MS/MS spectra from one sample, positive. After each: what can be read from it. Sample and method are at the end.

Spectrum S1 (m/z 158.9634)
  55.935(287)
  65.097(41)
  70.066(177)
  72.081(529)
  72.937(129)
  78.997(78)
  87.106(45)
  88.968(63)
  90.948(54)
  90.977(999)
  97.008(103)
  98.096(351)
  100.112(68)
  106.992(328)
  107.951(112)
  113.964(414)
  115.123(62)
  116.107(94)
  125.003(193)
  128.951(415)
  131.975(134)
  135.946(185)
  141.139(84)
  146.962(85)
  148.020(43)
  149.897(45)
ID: No confident match or formula. It comes off at 227 s.

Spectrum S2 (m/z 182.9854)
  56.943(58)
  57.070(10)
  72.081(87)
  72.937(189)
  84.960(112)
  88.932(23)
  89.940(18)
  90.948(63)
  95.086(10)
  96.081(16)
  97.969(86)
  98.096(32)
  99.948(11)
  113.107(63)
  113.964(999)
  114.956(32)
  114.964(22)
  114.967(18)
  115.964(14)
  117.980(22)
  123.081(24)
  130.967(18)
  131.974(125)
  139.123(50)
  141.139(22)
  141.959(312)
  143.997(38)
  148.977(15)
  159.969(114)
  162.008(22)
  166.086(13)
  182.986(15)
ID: Reads as inorganic or metal-containing ion. Estimated probability 0.80. It comes off at 229 s.

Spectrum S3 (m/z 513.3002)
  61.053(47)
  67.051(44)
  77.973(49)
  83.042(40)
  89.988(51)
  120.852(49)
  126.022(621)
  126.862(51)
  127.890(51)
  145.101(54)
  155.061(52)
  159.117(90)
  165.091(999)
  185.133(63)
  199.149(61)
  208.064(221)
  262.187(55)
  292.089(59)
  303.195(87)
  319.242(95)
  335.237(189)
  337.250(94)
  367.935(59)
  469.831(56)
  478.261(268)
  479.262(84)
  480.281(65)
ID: Best ion formula, uncertain: C26H45N2O6S+. This ion alone may not settle the call. Estimated probability 0.60. It comes off at 231 s.

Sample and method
Species: Mus sp.
MS platform: Q Exactive
Material: small intestine lumen contents
Study: Mice GI lumen contents
Keywords: Metabolomics, Mice, Mice GI contents
